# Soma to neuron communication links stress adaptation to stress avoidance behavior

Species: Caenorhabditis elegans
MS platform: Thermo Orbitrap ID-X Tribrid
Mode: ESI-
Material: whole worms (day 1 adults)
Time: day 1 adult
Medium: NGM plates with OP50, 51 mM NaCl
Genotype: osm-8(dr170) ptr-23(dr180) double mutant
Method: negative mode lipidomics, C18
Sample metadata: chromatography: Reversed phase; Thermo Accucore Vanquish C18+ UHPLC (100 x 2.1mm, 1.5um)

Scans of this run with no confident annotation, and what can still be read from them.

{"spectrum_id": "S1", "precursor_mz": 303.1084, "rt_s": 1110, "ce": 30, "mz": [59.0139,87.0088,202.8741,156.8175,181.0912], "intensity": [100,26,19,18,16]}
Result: Tentative composition C13H19O8-. (p = 0.85) The spectrum may be mixed.
Assigned peaks: m/z 59.0139 C2H3O2-; m/z 87.0088 C3H3O3-

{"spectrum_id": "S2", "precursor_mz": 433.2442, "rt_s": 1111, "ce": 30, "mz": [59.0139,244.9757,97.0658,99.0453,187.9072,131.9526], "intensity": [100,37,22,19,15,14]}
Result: No formula scored well. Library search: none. The spectrum may be mixed.

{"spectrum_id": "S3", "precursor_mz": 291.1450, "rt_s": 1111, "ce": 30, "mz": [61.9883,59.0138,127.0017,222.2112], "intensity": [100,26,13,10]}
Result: Tentative composition C13H23O7-. This ion alone may not settle the call. Some main peaks are unassigned, so the spectrum may be mixed. The spectrum may be mixed.

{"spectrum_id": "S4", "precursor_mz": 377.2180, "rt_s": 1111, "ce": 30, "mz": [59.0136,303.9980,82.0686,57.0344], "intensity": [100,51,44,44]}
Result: Tentative composition C18H33O8-. This ion alone may not settle the call. (p = 0.74) The spectrum may be mixed.
Assigned peaks: m/z 57.0344 C3H5O-; m/z 59.0136 C2H3O2-

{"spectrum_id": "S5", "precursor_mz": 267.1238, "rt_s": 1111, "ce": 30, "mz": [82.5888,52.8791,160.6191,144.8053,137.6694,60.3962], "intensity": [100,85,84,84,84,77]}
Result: Tentative composition C14H19O5-. This ion alone may not settle the call. The spectrum may be mixed.

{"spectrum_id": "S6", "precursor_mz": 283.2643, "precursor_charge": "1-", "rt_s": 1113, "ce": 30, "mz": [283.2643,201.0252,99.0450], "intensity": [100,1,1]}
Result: Tentative composition C18H35O2-. A better scan would help confirm this.

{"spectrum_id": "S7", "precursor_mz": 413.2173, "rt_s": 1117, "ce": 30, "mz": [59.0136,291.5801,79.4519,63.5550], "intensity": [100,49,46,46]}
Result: Tentative composition C21H33O8-. A better scan would help confirm this. Some main peaks are unassigned, so the spectrum may be mixed. The spectrum may be mixed.

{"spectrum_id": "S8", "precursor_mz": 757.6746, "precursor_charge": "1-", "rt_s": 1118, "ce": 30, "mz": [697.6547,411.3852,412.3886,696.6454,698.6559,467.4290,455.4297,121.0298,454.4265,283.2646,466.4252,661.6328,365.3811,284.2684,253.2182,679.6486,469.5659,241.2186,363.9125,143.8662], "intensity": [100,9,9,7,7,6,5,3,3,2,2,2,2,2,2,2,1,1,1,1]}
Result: Composition C45H90NO7-; not identified further. The selected precursor is its M+1 isotope peak.
